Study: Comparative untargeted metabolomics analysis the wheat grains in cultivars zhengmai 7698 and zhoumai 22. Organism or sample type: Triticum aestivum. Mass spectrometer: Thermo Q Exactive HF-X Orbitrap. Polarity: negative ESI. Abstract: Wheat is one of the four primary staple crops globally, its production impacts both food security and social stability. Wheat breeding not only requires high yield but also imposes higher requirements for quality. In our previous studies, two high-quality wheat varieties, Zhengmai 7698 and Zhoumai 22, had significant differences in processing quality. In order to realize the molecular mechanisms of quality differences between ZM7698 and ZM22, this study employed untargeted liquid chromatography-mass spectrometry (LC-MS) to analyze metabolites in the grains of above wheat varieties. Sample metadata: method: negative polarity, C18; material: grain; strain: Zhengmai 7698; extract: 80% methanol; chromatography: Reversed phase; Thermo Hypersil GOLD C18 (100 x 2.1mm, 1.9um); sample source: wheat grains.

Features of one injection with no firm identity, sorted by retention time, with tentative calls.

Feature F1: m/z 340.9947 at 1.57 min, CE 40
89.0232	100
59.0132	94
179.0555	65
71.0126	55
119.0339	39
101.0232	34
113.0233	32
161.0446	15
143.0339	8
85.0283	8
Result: Ranked ion formulas (unconfirmed): C8H11N2O9P2-, score 0.44. The spectrum may be mixed.

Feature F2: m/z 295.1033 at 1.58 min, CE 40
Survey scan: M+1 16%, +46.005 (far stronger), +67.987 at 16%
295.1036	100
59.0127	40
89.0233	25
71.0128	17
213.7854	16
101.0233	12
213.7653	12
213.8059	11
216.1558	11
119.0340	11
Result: No annotation.

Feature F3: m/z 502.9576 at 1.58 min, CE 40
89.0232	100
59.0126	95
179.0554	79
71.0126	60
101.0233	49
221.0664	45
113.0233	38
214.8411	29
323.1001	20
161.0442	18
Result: Unassigned. The spectrum may be mixed.

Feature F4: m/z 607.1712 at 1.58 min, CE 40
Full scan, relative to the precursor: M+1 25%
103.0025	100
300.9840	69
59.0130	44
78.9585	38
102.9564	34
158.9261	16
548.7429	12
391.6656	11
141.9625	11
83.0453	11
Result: Unassigned.

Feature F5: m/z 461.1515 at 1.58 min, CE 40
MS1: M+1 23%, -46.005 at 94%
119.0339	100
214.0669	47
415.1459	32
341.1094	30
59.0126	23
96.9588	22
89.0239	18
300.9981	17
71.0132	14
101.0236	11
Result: Peaks explained: 119.0339 C4H7O4-, 59.0126 C2H3O2-. Best ion formula, uncertain: C16H29O15-. Estimated probability 0.74.

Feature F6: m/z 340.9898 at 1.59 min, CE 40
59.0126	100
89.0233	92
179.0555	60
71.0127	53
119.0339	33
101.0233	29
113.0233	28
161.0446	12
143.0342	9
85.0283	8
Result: Unassigned. The spectrum may be mixed.

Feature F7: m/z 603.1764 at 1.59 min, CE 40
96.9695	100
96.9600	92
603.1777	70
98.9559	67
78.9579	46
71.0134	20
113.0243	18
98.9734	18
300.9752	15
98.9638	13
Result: No annotation. The spectrum may be mixed.

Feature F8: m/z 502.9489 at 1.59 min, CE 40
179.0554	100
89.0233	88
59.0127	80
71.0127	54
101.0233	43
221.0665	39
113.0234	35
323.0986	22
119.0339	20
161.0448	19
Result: Unknown. The spectrum may be mixed.

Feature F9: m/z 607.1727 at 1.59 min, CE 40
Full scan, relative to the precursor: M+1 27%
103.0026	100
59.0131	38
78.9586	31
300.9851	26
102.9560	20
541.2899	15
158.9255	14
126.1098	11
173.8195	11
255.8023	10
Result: No annotation.

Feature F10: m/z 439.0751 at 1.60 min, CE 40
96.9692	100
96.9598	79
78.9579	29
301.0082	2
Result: Ranked ion formulas (unconfirmed): C16H25O8P2S-, score 0.32. The spectrum may be mixed.

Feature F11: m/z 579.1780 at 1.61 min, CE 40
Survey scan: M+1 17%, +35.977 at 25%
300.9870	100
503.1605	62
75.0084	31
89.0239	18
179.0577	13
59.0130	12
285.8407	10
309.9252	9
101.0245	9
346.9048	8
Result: Best ion formula, uncertain: C20H35O19-. This scan alone may not settle the call. Estimated probability 0.83.

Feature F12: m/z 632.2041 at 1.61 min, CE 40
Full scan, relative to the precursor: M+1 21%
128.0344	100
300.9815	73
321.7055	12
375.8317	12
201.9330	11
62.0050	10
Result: Best ion formula, uncertain: C23H38NO19-. Estimated probability 0.59.

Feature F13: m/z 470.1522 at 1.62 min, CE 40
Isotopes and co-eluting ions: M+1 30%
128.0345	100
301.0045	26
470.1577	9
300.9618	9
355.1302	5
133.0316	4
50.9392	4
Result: Best ion formula, uncertain: C17H28NO14-. This scan alone may not settle the call. Estimated probability 0.69.
Candidates for C17H29NO14 [M-H]-, with the chance of each: NC(CCC(=O)OCC1OC(OC2C(CO)OC(O)C(O)C2O)C(O)C(O)C1O)C(=O)O: 11%; NC(CCC(=O)OCC1OC(OC2(CO)OC(CO)C(O)C2O)C(O)C(O)C1O)C(=O)O: 7%; NC(CCC(=O)OC1C(OC2C(CO)OC(O)C(O)C2O)OC(CO)C(O)C1O)C(=O)O: 3%; NC(CCC(=O)OCC1(OC2OC(CO)C(O)C(O)C2O)OC(CO)C(O)C1O)C(=O)O: 3%; not listed: 76%

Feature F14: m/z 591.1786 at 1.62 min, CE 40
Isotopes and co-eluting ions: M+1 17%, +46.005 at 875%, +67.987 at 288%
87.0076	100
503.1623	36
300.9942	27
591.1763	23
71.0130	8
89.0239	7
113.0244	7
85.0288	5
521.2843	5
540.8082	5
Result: Peaks explained: 89.0239 C3H5O3-, 87.0076 C3H3O3-, 71.0130 C3H3O2-. Best ion formula, uncertain: C21H35O19-. Estimated probability 0.85.

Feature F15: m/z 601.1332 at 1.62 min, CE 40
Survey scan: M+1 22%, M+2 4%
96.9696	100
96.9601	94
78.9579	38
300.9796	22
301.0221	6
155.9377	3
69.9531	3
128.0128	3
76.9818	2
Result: Likely inorganic or metal-containing ion. This scan alone may not settle the call. Estimated probability 0.78.

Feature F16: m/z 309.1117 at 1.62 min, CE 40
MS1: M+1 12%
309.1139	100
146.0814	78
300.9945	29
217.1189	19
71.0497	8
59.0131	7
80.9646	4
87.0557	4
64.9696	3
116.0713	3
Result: Unknown.

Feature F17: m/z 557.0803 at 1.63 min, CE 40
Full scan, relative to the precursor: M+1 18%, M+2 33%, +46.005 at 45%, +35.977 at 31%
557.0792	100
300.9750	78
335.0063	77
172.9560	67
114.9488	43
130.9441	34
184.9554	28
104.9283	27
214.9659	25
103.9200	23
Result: Likely inorganic or metal-containing ion. Estimated probability 0.65.

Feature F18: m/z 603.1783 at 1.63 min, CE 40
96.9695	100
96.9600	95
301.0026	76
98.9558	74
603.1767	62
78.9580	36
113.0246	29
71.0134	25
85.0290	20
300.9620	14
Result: Not annotated. The spectrum may be mixed.

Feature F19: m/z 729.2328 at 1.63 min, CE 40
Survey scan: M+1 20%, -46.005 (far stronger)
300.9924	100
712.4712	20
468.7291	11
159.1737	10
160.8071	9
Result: Ranked ion formulas (unconfirmed): C26H41N4O20-, score 0.16.

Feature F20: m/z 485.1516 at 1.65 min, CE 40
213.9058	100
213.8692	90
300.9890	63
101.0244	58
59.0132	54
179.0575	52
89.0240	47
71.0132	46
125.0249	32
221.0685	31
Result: Fragment formulas: 101.0244 C4H5O3-, 89.0240 C3H5O3-, 59.0132 C2H3O2-. Ion C18H29O15-, likely [M-H]- of C18H30O15; structure open.

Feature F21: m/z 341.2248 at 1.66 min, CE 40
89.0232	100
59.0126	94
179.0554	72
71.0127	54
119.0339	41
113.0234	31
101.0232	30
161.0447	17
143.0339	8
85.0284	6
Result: Unassigned. The spectrum may be mixed.

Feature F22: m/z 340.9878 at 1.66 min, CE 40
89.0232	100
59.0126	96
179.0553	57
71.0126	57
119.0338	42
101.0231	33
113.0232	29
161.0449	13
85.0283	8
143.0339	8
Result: Unknown. The spectrum may be mixed.

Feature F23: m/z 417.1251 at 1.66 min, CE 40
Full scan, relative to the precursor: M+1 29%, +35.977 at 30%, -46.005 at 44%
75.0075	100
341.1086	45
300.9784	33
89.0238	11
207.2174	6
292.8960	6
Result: Best ion formula, uncertain: C14H25O14-. This scan alone may not settle the call. Estimated probability 0.70.

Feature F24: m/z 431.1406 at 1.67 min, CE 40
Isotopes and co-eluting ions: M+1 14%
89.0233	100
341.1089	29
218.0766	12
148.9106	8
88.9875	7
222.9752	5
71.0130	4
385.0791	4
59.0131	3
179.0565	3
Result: Best ion formula, uncertain: C15H27O14-. Another ion of the same compound would help confirm this. Estimated probability 0.59.

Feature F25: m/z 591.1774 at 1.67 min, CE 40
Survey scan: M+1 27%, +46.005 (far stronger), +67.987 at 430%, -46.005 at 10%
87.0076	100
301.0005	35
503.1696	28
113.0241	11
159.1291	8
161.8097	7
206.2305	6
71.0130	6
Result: Ranked ion formulas (unconfirmed): C34H27N2O8-, score 0.21.

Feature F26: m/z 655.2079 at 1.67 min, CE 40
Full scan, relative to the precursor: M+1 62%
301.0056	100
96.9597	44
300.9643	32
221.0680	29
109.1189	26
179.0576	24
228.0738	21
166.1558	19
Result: Best ion formula, uncertain: C26H39O19-. This scan alone may not settle the call.

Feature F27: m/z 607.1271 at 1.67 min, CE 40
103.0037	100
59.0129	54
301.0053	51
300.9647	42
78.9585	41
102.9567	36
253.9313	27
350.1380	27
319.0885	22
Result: No confident match or formula. The spectrum may be mixed.

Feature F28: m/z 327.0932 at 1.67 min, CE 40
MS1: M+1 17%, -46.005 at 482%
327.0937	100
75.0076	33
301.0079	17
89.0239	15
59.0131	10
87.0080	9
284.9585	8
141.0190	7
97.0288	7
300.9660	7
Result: Not annotated.

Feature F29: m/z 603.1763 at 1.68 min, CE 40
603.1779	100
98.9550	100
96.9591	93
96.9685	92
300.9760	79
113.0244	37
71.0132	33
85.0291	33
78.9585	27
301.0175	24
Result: No annotation. The spectrum may be mixed.

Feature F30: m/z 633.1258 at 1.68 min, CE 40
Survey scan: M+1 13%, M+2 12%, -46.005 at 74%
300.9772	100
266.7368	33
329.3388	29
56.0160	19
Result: Likely inorganic or metal-containing ion. Estimated probability 0.65.

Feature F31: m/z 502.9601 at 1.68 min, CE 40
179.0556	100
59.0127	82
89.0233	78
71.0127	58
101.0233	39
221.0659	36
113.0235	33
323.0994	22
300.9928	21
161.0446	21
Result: No annotation. The spectrum may be mixed.

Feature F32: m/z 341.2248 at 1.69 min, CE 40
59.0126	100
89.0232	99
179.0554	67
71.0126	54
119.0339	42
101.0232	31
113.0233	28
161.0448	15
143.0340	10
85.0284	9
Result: Not annotated. The spectrum may be mixed.

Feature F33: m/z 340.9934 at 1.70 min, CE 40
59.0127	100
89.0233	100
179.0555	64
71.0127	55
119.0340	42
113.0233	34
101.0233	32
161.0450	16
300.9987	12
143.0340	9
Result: Unknown. The spectrum may be mixed.

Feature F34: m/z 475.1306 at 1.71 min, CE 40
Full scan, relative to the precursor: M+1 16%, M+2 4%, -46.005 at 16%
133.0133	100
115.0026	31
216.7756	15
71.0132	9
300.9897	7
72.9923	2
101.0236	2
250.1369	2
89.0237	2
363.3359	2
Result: Peaks explained: 133.0133 C4H5O5-, 115.0026 C4H3O4-, 71.0132 C3H3O2-. Best ion formula, uncertain: C16H27O16-. Estimated probability 0.51.
